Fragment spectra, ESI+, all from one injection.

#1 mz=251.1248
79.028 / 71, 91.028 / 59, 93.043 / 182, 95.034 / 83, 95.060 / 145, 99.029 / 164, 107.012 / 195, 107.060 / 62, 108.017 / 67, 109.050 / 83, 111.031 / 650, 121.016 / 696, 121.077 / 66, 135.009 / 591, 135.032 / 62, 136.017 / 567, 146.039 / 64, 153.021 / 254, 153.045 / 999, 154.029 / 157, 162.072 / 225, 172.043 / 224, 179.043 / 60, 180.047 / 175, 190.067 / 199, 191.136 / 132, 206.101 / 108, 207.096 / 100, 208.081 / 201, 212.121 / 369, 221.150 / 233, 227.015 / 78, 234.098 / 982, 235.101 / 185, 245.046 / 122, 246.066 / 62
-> Mass differences fit NH3 to 234.098. Small ions: 107.060 C6H7N2+, 95.060 C5H7N2+, 95.034 C3H3N4+. No confident formula. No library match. It comes off at 3.8 min.

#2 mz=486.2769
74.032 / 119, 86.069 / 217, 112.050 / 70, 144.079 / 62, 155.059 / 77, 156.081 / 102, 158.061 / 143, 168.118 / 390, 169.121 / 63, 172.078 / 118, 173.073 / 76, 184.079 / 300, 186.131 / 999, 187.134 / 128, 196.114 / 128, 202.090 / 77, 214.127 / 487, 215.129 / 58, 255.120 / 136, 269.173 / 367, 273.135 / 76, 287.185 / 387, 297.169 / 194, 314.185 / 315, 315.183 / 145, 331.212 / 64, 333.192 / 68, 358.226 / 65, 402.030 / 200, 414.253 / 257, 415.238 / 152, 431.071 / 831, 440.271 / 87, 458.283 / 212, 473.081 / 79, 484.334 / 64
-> Mass differences fit CO to 458.283. Small ions: 156.081 C11H10N+, 112.050 C4H6N3O+. No confident formula. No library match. It comes off at 3.9 min.

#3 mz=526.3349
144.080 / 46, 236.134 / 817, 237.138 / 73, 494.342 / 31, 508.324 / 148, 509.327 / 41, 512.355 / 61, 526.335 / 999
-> Mass differences fit H2O to 508.324. Small ions: 144.080 C10H10N+. No confident formula. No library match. It comes off at 4.0 min.

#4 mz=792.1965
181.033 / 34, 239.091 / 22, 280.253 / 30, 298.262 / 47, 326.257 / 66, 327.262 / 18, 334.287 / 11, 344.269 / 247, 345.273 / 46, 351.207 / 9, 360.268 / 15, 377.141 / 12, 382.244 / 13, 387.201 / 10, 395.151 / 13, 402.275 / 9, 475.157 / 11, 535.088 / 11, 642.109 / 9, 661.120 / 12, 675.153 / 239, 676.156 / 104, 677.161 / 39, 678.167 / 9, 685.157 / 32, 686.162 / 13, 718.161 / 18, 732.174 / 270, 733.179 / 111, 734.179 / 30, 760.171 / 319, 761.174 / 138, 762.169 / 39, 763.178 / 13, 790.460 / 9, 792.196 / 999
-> Mass differences fit CH4O to 760.171, C2H4O2 to 732.174. No confident formula. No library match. It comes off at 4.1 min.

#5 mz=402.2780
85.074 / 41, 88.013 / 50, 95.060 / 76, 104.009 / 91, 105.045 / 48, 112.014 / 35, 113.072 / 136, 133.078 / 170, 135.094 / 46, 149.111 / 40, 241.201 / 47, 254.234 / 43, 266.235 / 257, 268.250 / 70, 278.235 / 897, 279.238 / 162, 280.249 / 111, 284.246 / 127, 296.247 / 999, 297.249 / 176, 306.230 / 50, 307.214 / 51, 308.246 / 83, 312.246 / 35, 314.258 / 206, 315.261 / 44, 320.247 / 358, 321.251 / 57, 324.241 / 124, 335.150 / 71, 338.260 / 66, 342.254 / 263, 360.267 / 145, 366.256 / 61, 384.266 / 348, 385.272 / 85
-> Mass differences fit H2O to 384.266, C2H2O to 360.267. Small ions: 95.060 C5H7N2+. Tentative formulas, best first: C23H36N3O3+ (76% of fragment height). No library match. It comes off at 4.2 min.

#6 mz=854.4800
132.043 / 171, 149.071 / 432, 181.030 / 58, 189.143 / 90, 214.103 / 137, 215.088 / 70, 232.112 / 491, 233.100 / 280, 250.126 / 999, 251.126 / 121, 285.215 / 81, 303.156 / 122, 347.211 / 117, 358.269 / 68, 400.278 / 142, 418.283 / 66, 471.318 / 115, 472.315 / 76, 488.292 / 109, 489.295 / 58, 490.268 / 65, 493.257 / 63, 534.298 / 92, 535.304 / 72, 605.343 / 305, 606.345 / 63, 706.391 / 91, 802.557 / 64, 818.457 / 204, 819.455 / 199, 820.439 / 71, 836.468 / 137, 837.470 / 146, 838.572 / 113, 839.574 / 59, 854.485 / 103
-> Mass differences fit H2O to 836.468, 2 H2O to 818.457. No confident formula. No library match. It comes off at 4.2 min.

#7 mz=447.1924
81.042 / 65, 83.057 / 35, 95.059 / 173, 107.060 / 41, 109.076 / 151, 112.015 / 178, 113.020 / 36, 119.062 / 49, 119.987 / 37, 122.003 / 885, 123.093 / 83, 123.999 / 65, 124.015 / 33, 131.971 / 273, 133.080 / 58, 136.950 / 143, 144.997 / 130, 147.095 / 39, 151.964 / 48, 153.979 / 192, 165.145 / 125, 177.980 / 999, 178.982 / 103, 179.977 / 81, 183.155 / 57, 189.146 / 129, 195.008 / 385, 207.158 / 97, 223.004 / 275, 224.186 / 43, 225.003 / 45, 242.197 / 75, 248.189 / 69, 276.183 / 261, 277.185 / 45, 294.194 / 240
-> Tentative composition C26H27N2O5+. A better scan would help confirm this. Some main peaks are unassigned, so the spectrum may be mixed. It comes off at 4.3 min.

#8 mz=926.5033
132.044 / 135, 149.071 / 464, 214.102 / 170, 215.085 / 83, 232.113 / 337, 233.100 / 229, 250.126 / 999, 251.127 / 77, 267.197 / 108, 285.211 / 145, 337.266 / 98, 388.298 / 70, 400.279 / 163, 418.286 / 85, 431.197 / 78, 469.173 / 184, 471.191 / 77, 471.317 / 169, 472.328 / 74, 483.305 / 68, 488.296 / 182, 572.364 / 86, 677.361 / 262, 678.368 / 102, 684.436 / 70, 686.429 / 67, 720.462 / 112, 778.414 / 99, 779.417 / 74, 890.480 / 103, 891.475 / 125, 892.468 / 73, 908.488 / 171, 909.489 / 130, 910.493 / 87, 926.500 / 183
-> Mass differences fit H2O to 908.488, 2 H2O to 890.480. No confident formula. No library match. It comes off at 4.3 min.

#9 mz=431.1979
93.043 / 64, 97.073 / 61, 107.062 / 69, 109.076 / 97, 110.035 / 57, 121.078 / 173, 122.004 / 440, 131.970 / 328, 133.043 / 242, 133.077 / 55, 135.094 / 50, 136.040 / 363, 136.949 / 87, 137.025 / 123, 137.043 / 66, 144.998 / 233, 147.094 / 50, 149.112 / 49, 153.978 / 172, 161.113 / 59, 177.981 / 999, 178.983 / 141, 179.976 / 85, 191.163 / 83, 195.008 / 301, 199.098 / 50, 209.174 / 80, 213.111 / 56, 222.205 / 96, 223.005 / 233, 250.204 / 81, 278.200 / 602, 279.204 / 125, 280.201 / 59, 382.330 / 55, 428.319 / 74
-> Small ions: 110.035 C4H4N3O+, 109.076 C6H9N2+. No confident formula. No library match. It comes off at 4.4 min.

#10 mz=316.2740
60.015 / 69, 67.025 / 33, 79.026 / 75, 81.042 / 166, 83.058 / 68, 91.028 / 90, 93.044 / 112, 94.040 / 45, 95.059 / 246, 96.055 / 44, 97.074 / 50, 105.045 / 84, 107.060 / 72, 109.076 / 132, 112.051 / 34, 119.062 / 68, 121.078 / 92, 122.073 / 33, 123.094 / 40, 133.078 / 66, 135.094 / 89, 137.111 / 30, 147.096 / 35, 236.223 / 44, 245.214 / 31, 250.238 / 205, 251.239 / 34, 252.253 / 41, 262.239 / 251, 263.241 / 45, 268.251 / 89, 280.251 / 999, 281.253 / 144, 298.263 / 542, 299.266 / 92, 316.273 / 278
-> Mass differences fit H2O to 298.263. Small ions: 109.076 C6H9N2+, 107.060 C6H7N2+, 105.045 C6H5N2+. No confident formula. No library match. It comes off at 4.5 min.

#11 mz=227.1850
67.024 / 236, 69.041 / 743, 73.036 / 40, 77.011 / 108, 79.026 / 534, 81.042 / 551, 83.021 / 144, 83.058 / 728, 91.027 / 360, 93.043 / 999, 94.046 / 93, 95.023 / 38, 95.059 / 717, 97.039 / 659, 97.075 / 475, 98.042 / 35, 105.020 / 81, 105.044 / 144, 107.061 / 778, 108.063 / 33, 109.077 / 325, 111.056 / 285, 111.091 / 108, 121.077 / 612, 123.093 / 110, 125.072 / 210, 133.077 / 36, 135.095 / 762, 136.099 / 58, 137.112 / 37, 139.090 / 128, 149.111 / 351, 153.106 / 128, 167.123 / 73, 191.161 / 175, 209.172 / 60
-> Small ions: 111.091 C6H11N2+, 111.056 C5H7N2O+, 97.039 C4H5N2O+. No confident formula. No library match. It comes off at 4.5 min.

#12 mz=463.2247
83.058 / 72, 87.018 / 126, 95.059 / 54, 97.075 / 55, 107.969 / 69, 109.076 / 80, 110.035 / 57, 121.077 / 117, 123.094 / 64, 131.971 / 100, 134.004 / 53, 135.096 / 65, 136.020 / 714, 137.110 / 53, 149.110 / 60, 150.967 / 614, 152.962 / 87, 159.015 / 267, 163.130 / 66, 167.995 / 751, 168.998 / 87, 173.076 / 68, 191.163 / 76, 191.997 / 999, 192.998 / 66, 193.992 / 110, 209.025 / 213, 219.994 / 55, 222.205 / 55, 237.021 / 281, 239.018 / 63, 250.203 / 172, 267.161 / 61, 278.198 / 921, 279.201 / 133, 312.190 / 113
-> Small ions: 110.035 C4H4N3O+, 109.076 C6H9N2+. No confident formula. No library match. It comes off at 4.7 min.

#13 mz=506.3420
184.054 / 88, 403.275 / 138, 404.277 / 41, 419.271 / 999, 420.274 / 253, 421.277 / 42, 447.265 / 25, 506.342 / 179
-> Tentative formulas, best first: C28H48N3O3S+ (81% of fragment height). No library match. It comes off at 4.9 min.

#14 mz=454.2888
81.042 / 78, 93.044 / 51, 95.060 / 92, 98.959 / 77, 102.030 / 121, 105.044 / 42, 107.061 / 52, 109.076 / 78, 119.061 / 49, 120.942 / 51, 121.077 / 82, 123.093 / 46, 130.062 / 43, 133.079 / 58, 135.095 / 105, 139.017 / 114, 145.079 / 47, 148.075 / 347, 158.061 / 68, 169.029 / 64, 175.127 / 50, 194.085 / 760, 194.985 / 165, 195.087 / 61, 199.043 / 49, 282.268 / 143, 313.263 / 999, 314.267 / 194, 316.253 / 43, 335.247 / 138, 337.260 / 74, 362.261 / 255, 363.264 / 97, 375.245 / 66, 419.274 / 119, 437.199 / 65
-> Small ions: 109.076 C6H9N2+, 107.061 C6H7N2+, 95.060 C5H7N2+. No confident formula. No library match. It comes off at 5.0 min.

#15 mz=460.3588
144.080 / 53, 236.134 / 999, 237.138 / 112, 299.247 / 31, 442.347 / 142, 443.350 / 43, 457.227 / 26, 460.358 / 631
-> Mass differences fit H2O to 442.347. Small ions: 144.080 C10H10N+. No confident formula. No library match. It comes off at 5.1 min.

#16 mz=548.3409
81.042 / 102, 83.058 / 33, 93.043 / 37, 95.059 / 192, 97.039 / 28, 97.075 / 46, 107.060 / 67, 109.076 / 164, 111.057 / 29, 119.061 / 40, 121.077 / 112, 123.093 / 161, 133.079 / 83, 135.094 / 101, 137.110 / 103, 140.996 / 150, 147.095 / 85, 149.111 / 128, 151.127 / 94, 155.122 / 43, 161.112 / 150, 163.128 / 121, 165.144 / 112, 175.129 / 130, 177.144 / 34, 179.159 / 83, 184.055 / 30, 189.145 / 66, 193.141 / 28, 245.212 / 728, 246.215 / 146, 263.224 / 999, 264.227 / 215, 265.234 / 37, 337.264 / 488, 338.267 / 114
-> Small ions: 109.076 C6H9N2+, 107.060 C6H7N2+. No confident formula. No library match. It comes off at 5.1 min.

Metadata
Source given for the study: Several mushrooms species
MS platform: impact HD
Setting: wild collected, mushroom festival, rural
Material: mushroom fruiting body tissue
Extract: methanol
Study: Mount Pisgah Mushrooms 2019 Samples
